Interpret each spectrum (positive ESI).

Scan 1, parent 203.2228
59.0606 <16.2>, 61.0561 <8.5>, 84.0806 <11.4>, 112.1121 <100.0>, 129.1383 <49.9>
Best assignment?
Ion formula C10H27N4+; adduct and structure open. Some main peaks are unassigned, so the spectrum may be mixed. RT 16.7 min. CE 40.

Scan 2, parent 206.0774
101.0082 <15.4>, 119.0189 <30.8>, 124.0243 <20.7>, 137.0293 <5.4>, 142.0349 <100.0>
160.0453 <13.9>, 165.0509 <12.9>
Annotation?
Likely magnesium adduct ion: MgC8H12N3O2+. RT 16.8 min. CE 40.

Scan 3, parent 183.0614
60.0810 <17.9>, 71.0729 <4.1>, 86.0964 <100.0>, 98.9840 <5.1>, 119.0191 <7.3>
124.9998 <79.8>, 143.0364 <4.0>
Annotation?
No formula scored well. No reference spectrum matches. RT 16.8 min. CE 40.

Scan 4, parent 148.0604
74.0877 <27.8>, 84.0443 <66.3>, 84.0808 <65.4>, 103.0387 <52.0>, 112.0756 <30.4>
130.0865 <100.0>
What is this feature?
Ion formula C5H10NO4+; adduct and structure open. The spectrum may be mixed. RT 16.8 min. CE 40.

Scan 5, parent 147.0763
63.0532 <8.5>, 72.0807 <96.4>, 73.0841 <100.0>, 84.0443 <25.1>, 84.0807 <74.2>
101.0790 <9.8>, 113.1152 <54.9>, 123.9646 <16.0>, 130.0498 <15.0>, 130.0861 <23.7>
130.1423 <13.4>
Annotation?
Ion formula C5H11N2O3+; adduct and structure open. The spectrum may be mixed. RT 16.8 min. CE 40.

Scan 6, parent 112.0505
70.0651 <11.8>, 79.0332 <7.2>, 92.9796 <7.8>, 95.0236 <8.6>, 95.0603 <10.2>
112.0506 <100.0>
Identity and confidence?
Best ion formula, uncertain: C4H6N3O+. RT 17.0 min. CE 40.

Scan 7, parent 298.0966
87.0438 <17.7> C4H7O2+, 136.0618 <100.0> C5H6N5+ protonated adenine, 193.1084 <18.5> C9H13N4O+ (C2H3NO2S lost), 220.0978 <5.5>, 239.1124 <8.3>
253.1021 <5.6>, 263.0479 <5.2>
Annotation?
Likely 5'-methylthioadenosine, CSCC1OC(n2cnc3c(N)ncnc32)C(O)C1O (C11H15N5O3S, [M+H]+). Likely class: 5'-deoxyribonucleosides. RT 17.1 min. CE 40.
Chance of each structure for C11H15N5O3S [M+H]+: 76% 5'-methylthioadenosine, CSCC1OC(n2cnc3c(N)ncnc32)C(O)C1O | 24% other

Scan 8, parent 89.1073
72.0808 <100.0> C4H10N+ (NH3 lost)
Identity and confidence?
[M+H]+ of C4H12N2; a weak lead is Putrescine, NCCCCN or something close to it. RT 17.3 min. CE 40.
Chance of each structure for C4H12N2 [M+H]+: 46% Putrescine, NCCCCN | 54% other

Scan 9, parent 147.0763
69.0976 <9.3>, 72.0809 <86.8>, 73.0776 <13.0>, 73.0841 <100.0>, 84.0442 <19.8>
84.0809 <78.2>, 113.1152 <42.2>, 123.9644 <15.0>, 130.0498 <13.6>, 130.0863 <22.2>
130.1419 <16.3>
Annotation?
Ion formula C5H11N2O3+; adduct and structure open. The spectrum may be mixed. RT 17.4 min. CE 40.

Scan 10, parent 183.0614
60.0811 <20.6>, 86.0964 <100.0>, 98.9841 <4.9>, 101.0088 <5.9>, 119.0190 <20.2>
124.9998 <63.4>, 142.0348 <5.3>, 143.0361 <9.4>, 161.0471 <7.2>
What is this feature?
No formula scored well. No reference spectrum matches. RT 17.6 min. CE 40.

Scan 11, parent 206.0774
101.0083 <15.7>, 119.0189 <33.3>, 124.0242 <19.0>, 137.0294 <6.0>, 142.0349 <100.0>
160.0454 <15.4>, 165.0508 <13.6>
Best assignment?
Likely magnesium adduct ion: MgC8H12N3O2+. RT 17.6 min. CE 40.

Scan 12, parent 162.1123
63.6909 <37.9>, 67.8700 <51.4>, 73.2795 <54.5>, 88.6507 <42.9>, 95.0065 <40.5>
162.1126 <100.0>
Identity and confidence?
Ion formula C7H16NO3+; adduct and structure open. This scan alone may not settle the call. Some main peaks are unassigned, so the spectrum may be mixed. RT 17.8 min. CE 40.

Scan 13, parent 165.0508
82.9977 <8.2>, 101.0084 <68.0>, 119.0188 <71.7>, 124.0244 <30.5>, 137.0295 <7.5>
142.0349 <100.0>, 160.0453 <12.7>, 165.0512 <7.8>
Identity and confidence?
Likely magnesium adduct ion: MgC6H9N2O2+. RT 18.0 min. CE 40.

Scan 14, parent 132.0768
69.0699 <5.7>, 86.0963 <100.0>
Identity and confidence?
Ion formula C4H10N3O2+; adduct and structure open. This scan alone may not settle the call. Some main peaks are unassigned, so the spectrum may be mixed. The spectrum may be mixed. RT 18.0 min. CE 40.

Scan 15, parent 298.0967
61.0109 <5.2> C2H5S+, 87.0441 <17.2> C4H7O2+, 102.8876 <4.6>, 132.8326 <4.7>, 136.0616 <100.0> C5H6N5+ (C6H10O3S lost)
265.9186 <6.3>, 271.2939 <5.7>
What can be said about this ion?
[M+H]+ of C11H15N5O3S; probably 5'-methylthioadenosine, CSCC1OC(n2cnc3c(N)ncnc32)C(O)C1O or a near isomer. RT 18.1 min. CE 40.
Chance of each structure for C11H15N5O3S [M+H]+: 22% 5'-methylthioadenosine, CSCC1OC(n2cnc3c(N)ncnc32)C(O)C1O | 78% other

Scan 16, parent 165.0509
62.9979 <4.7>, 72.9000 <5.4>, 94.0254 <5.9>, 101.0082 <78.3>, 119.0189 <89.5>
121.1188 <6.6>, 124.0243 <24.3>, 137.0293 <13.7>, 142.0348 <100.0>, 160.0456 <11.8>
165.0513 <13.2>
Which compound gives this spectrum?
Likely magnesium adduct ion: MgC6H9N2O2+. RT 18.4 min. CE 40.

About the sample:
Species: Homo sapiens
Instrument: Thermo Q Exactive Plus Orbitrap
Material: tumor-infiltrating myeloid cells
Clinical group: glioblastoma
Sample: chromatography: HILIC; Water''s Xbridge amide (100 x 3mm, 3.5 um); treatment: Tumor
Project: Title: Myeloid cell-derived creatine in the hypoxic niche promotes glioblastoma growth
Accession: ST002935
